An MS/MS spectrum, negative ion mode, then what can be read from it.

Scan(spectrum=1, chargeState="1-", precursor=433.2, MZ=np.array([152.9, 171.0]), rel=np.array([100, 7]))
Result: Ion formula probably C21H38O7P-. A better scan would help confirm this. Observed at 1924 s. Collision energy 35.

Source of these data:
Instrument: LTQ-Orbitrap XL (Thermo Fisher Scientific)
Sample metadata: a blank or control run
Data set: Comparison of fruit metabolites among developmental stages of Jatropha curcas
